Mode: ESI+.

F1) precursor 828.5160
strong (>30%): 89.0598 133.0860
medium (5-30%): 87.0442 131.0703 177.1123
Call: Likely OCCOCCOCCOCCOCCOCCOCCOCCOCCOCCOCCOCCOCCOCCOCCOCCOCCOCCO (C36H74O19, [M+NH4]+). Likely class: Organooxygen compounds. It comes off at 5.3 min.
Peaks:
  87.0442 = C4H7O2+
  89.0598 = C4H9O2+ (*CCOCCO)
  131.0703 = C6H11O3+
  133.0860 = C6H13O3+ (*CCOCCOCCO)
  177.1123 = C8H17O4+ (*CCOCCOCCOCCO)
Candidates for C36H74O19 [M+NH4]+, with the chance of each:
  OCCOCCOCCOCCOCCOCCOCCOCCOCCOCCOCCOCCOCCOCCOCCOCCOCCOCCO (0.70)
  other (0.30)

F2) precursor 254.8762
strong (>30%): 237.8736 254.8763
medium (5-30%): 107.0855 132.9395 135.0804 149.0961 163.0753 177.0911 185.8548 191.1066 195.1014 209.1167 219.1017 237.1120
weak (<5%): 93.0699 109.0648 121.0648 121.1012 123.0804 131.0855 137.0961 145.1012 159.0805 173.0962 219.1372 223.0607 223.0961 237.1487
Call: Ion formula probably C4H5Br2N2O+. It comes off at 5.1 min.

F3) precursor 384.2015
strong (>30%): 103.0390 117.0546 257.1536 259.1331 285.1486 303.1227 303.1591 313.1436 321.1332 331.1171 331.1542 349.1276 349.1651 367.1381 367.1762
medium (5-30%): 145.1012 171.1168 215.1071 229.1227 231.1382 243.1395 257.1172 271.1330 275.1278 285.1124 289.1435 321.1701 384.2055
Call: Ion C19H30NO7+, likely [M+NH4]+ of C19H26O7; structure open. It comes off at 5.3 min.
Peaks:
  103.0390 = C4H7O3+
  117.0546 = C5H9O3+
  145.1012 = C11H13+
  171.1168 = C13H15+
  231.1382 = C15H19O2+ loss of C4H11NO5
  257.1172 = C16H17O3+ loss of C3H13NO4
  257.1536 = C17H21O2+ loss of C2H9NO5
  259.1331 = C16H19O3+ loss of C3H11NO4
  271.1330 = C17H19O3+ loss of C2H11NO4
  275.1278 = C16H19O4+ loss of C3H11NO3
  285.1124 = C17H17O4+ loss of C2H13NO3
  285.1486 = C18H21O3+ loss of CH9NO4
  289.1435 = C17H21O4+ loss of C2H9NO3
  303.1227 = C17H19O5+ loss of C2H11NO2
  303.1591 = C18H23O4+ loss of CH7NO3
  313.1436 = C19H21O4+ loss of H9NO3
  321.1332 = C17H21O6+ loss of C2H9NO
  321.1701 = C18H25O5+ loss of CH5NO2
  331.1542 = C19H23O5+ loss of 2 H2O + NH3
  349.1651 = C19H25O6+ loss of H2O + NH3
  367.1762 = C19H27O7+ loss of NH3
  384.2055 = C19H30NO7+ precursor

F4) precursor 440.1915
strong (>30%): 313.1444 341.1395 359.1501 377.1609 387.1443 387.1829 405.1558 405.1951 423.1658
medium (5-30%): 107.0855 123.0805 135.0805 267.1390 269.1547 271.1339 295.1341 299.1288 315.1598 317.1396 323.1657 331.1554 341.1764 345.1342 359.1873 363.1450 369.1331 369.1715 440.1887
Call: Ion C21H30NO9+, likely [M+NH4]+ of C21H26O9; structure open. It comes off at 5.3 min.
Peaks:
  107.0855 = C8H11+
  123.0805 = C8H11O+
  135.0805 = C9H11O+
  267.1390 = C18H19O2+ loss of C3H11NO7
  269.1547 = C18H21O2+ loss of C3H9NO7
  271.1339 = C17H19O3+ loss of C4H11NO6
  299.1288 = C18H19O4+ loss of C3H11NO5
  313.1444 = C19H21O4+ loss of C2H9NO5
  315.1598 = C19H23O4+ loss of C2H7NO5
  341.1395 = C20H21O5+ loss of CH9NO4
  345.1342 = C19H21O6+ loss of C2H9NO3
  359.1501 = C20H23O6+ loss of CH7NO3
  363.1450 = C19H23O7+ loss of C2H7NO2
  369.1331 = C21H21O6+ loss of H9NO3
  387.1443 = C21H23O7+ loss of 2 H2O + NH3
  423.1658 = C21H27O9+ loss of NH3
  440.1887 = C21H30NO9+ precursor

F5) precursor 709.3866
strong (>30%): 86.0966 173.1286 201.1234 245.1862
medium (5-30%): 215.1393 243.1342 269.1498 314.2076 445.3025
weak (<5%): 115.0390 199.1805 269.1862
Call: Fragments with one fitting formula: 173.1286 C8H17N2O2+, 86.0966 C5H12N+. Possible markers: 86.0966 (leucine or isoleucine immonium). Formula candidates: C31H57N4O14+ (score 0.14, explains 100%). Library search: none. It comes off at 5.3 min.

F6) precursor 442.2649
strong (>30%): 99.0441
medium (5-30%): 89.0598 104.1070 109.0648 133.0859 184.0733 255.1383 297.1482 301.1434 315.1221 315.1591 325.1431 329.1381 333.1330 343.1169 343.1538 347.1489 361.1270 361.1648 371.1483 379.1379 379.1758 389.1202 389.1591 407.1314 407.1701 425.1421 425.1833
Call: [M+NH4]+ of C19H36O10; a weak lead is C=CC(=O)OCCOCCOCCOCCOCCOCCOCCOCCO or something close to it. It comes off at 5.2 min.
Peaks:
  89.0598 = C4H9O2+
  99.0441 = C5H7O2+
  109.0648 = C7H9O+
  133.0859 = C6H13O3+
Candidates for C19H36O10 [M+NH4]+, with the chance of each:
  C=CC(=O)OCCOCCOCCOCCOCCOCCOCCOCCO (0.29)
  other (0.71)

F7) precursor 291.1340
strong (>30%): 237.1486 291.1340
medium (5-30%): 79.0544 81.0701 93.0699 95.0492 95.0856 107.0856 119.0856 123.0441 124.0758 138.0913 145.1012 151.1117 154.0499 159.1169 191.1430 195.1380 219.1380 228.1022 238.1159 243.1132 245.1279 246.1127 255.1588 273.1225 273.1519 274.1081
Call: Ion C15H19N2O4+, likely [M+H]+ of C15H18N2O4; structure open. It comes off at 5.2 min.
Peaks:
  79.0544 = C6H7+
  81.0701 = C6H9+
  93.0699 = C7H9+ loss of C8H10N2O4
  95.0492 = C6H7O+ loss of C9H12N2O3
  95.0856 = C7H11+ loss of C8H8N2O4
  107.0856 = C8H11+ loss of C7H8N2O4
  119.0856 = C9H11+ loss of C6H8N2O4
  123.0441 = C7H7O2+ loss of C8H12N2O2
  124.0758 = C7H10NO+ loss of C8H9NO3
  138.0913 = C8H12NO+ loss of C7H7NO3
  145.1012 = C11H13+ loss of C4H6N2O4
  151.1117 = C10H15O+ loss of C5H4N2O3
  154.0499 = C7H8NO3+ loss of C8H11NO
  159.1169 = C12H15+ loss of C3H4N2O4
  191.1430 = C13H19O+ loss of C2N2O3
  195.1380 = C12H19O2+ loss of C3N2O2
  219.1380 = C14H19O2+ loss of CN2O2
  228.1022 = C14H14NO2+ loss of CH5NO2
  243.1132 = C14H15N2O2+ loss of CH4O2
  245.1279 = C14H17N2O2+ loss of CH2O2
  246.1127 = C14H16NO3+ loss of CH3NO
  274.1081 = C15H16NO4+ loss of NH3
  291.1340 = C15H19N2O4+ precursor

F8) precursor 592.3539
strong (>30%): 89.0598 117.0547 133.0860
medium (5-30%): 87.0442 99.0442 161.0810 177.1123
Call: Likely COC(=O)COCCOCCOCCOCCOCCOCCOCCOCCOCCOCCOCCO (C25H50O14, [M+NH4]+). Likely class: Carboxylic acids and derivatives. It comes off at 5.2 min.
Peaks:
  87.0442 = C4H7O2+
  89.0598 = C4H9O2+ (*CCOCCO)
  99.0442 = C5H7O2+
  117.0547 = C5H9O3+
  133.0860 = C6H13O3+ (*CCOCCOCCO)
  161.0810 = C7H13O4+
  177.1123 = C8H17O4+ (*CCOCCOCCOCCO)
Candidates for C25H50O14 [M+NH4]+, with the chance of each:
  COC(=O)COCCOCCOCCOCCOCCOCCOCCOCCOCCOCCOCCO (0.73)
  other (0.27)

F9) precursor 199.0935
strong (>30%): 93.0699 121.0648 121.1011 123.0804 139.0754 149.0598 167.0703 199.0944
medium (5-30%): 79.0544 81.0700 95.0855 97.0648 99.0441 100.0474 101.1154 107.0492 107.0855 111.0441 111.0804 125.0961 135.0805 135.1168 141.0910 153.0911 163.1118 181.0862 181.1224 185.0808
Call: Ion formula probably C8H16NaO4+. It comes off at 5.4 min.
Peaks:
  79.0544 = C6H7+ loss of C2H9NaO4
  81.0700 = C6H9+ loss of C2H7NaO4
  93.0699 = C7H9+ loss of CH7NaO4
  95.0855 = C7H11+ loss of CH5NaO4
  97.0648 = C6H9O+ loss of C2H7NaO3
  99.0441 = C5H7O2+ loss of C3H9NaO2
  107.0492 = C7H7O+ loss of CH9NaO3
  107.0855 = C8H11+ loss of H5NaO4
  111.0441 = C6H7O2+ loss of C2H9NaO2
  111.0804 = C7H11O+ loss of CH5NaO3
  121.0648 = C8H9O+ loss of H7NaO3
  123.0804 = C8H11O+ loss of H5NaO3
  125.0961 = C8H13O+ loss of H3NaO3
  139.0754 = C8H11O2+ loss of H5NaO2
  141.0910 = C8H13O2+ loss of H3NaO2
  199.0944 = C8H16NaO4+ precursor

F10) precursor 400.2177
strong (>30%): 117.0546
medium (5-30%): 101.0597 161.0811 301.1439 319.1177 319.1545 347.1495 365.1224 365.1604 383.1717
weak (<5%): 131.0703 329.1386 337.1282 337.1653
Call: [M+NH4]+ of C16H30O10; a weak lead is COC(=O)COCCOCCOCCOCCOCCOCC(=O)OC or something close to it. Likely class: Carboxylic acids and derivatives. It comes off at 5.1 min.
Peaks:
  101.0597 = C5H9O2+
  117.0546 = C5H9O3+
  131.0703 = C6H11O3+
  161.0811 = C7H13O4+
Candidates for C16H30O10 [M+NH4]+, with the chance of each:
  COC(=O)COCCOCCOCCOCCOCCOCC(=O)OC (0.07)
  O=C(O)CCOCCOCCOCCOCCOCCOCCC(=O)O (0.07)
  other (0.86)

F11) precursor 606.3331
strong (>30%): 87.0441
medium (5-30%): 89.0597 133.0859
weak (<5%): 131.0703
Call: Tentatively COC(=O)COCCOCCOCCOCCOCCOCCOCCOCCOCCOCCOCC(=O)O (C25H48O15, [M+NH4]+). A better scan would help confirm this. It comes off at 5.3 min.
Peaks:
  87.0441 = C4H7O2+
  89.0597 = C4H9O2+
  131.0703 = C6H11O3+
  133.0859 = C6H13O3+
Candidates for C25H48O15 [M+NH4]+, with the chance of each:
  COC(=O)COCCOCCOCCOCCOCCOCCOCCOCCOCCOCCOCC(=O)O (0.66)
  other (0.34)

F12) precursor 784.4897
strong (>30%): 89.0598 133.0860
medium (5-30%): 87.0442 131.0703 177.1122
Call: Likely HO-PEG17-OH, OCCOCCOCCOCCOCCOCCOCCOCCOCCOCCOCCOCCOCCOCCOCCOCCOCCO (C34H70O18, [M+NH4]+). Likely class: Organooxygen compounds. It comes off at 5.2 min.
Peaks:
  87.0442 = C4H7O2+
  89.0598 = C4H9O2+ (*CCOCCO)
  131.0703 = C6H11O3+
  133.0860 = C6H13O3+ (*CCOCCOCCO)
  177.1122 = C8H17O4+ (*CCOCCOCCOCCO)
Candidates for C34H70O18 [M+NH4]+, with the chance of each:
  HO-PEG17-OH, OCCOCCOCCOCCOCCOCCOCCOCCOCCOCCOCCOCCOCCOCCOCCOCCOCCO (0.87)
  other (0.13)

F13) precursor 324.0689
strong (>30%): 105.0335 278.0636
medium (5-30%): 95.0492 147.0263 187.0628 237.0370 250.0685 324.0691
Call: Ion C18H14NO3S+, likely [M+H]+ of C18H13NO3S; structure open. It comes off at 5.3 min.
Peaks:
  95.0492 = C6H7O+
  105.0335 = C7H5O+
  147.0263 = C9H7S+ loss of C9H7NO3
  187.0628 = C11H9NO2+•
  237.0370 = C15H9OS+ loss of C3H5NO2
  250.0685 = C16H12NS+ loss of C2H2O3
  278.0636 = C17H12NOS+ loss of CH2O2
  324.0691 = C18H14NO3S+ precursor

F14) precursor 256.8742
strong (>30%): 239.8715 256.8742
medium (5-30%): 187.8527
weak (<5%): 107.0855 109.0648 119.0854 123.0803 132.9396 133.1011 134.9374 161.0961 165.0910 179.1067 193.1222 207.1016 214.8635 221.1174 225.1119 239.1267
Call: No confident formula. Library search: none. It comes off at 5.1 min.

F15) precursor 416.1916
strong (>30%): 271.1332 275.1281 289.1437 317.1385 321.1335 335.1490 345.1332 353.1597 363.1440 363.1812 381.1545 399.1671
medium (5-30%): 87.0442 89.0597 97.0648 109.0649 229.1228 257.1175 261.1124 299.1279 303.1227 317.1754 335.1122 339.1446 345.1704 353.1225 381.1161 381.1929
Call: Ion C19H30NO9+, likely [M+NH4]+ of C19H26O9; structure open. It comes off at 5.2 min.
Peaks:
  87.0442 = C4H7O2+
  89.0597 = C4H9O2+
  97.0648 = C6H9O+
  109.0649 = C7H9O+
  257.1175 = C16H17O3+ loss of C3H13NO6
  271.1332 = C17H19O3+ loss of C2H11NO6
  275.1281 = C16H19O4+ loss of C3H11NO5
  289.1437 = C17H21O4+ loss of C2H9NO5
  299.1279 = C18H19O4+ loss of CH11NO5
  303.1227 = C17H19O5+ loss of C2H11NO4
  317.1385 = C18H21O5+ loss of CH9NO4
  321.1335 = C17H21O6+ loss of C2H9NO3
  335.1122 = C17H19O7+ loss of C2H11NO2
  335.1490 = C18H23O6+ loss of CH7NO3
  339.1446 = C17H23O7+ loss of C2H7NO2
  345.1332 = C19H21O6+ loss of H9NO3
  353.1225 = C17H21O8+ loss of C2H9NO
  353.1597 = C18H25O7+ loss of CH5NO2
  363.1440 = C19H23O7+ loss of 2 H2O + NH3
  381.1545 = C19H25O8+ loss of H2O + NH3

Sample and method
Source given for the study: environmental samples
Instrument: Q Exactive
Preparation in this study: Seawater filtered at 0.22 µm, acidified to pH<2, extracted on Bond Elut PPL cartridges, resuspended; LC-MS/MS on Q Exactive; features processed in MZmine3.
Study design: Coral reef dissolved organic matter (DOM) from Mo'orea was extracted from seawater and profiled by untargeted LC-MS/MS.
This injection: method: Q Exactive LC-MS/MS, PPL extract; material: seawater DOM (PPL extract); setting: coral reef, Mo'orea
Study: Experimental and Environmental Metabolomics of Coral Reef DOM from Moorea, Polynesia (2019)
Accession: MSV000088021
